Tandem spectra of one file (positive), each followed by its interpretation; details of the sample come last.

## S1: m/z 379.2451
105.0695  100 C8H9+
107.0847  66 C8H11+
109.1012  28 C8H13+
119.0839  40 C9H11+
125.0574  24
133.0646  22 C9H9O+
133.1005  25 C10H13+
144.0942  16
145.0641  16 C10H9O+
145.1015  29 C11H13+
149.0935  18
163.1104  28 C11H15O+
173.0952  22 C12H13O+
209.1297  16
Call: Ion formula probably C22H35O5+. Estimated probability 0.57. Retention time: 8.8 min.

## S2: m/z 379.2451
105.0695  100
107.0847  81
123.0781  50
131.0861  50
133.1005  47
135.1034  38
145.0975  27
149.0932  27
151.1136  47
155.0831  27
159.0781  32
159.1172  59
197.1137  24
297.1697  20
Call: Low-mass fragments fit 159.1172 C12H15+, 133.1005 C10H13+, 131.0861 C10H11+, 105.0695 C8H9+. No formula scored well. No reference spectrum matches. Retention time: 8.7 min.

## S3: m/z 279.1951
105.0699  100 C8H9+
107.0847  45 C8H11+
108.0816  11
109.0980  11
119.0876  16
121.0618  24
121.0991  13
128.0607  28
141.0697  35 C11H9+
178.0753  10
193.0627  13
195.0779  33
205.0683  27
251.0683  42
Call: Ion formula probably C17H27O3+. Estimated probability 0.68. Retention time: 8.7 min.
Possible structures for C17H26O3 [M+H]+ (probability): 14% CC(=O)OCC1C(C=O)=CCC2C(C)(C)CCCC12C; 7% CC(=O)OC1OCC2C1=CCC1C(C)(C)CCCC21C; 79% other

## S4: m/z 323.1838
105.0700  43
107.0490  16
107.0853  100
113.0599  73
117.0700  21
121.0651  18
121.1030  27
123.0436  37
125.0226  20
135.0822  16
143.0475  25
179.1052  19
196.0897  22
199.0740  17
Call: Low-mass fragments fit 117.0700 C9H9+, 107.0853 C8H11+, 105.0700 C8H9+. No formula scored well. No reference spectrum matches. Retention time: 8.7 min.

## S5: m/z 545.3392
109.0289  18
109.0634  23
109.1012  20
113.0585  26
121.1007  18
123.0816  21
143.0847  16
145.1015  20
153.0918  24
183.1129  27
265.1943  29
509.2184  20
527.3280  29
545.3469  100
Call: Neutral losses: H2O to 527.3280. Low-mass fragments fit 153.0918 C9H13O2+, 145.1015 C11H13+, 121.1007 C9H13+, 109.1012 C8H13+, 109.0289 C6H5O2+. Formula candidates: C27H49N2O9+ (score 0.11, explains 90%). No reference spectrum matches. Retention time: 8.7 min.

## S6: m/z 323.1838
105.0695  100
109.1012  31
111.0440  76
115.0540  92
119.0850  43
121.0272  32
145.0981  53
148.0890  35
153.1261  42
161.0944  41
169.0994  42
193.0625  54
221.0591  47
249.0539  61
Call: Low-mass fragments fit 119.0850 C9H11+, 115.0540 C9H7+, 109.1012 C8H13+, 105.0695 C8H9+. No formula scored well. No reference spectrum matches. Retention time: 8.8 min.

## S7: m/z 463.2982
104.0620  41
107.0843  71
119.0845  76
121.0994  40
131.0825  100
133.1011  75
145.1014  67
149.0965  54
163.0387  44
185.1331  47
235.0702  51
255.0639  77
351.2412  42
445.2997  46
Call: Low-mass fragments fit 149.0965 C10H13O+, 145.1014 C11H13+, 133.1011 C10H13+. No formula scored well. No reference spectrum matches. Retention time: 8.6 min.

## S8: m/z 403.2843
105.0696  100 C8H9+
107.0492  35 C7H7O+
107.0845  58 C8H11+
109.0637  23 C7H9O+
129.0697  21 C10H9+
131.0860  40 C10H11+
133.0998  23 C10H13+
137.0945  20 C9H13O+
149.0967  29 C10H13O+
155.0832  33
157.1004  49 C12H13+
163.0706  18
193.1204  20 C12H17O2+
256.1744  19
Call: Ion formula probably C25H39O4+. Estimated probability 0.66. Retention time: 8.8 min.

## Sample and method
Organism: Oldenlandia diffusa
Instrument: 6545 Q-TOF LC/MS
Preparation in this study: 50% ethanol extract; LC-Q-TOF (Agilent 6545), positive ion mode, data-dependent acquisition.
Material: herbal medicine (traditional Chinese medicine) extract
Extract: 50% ethanol
Dataset: TCM BHSSC 50% EtOH extract Positive ion data
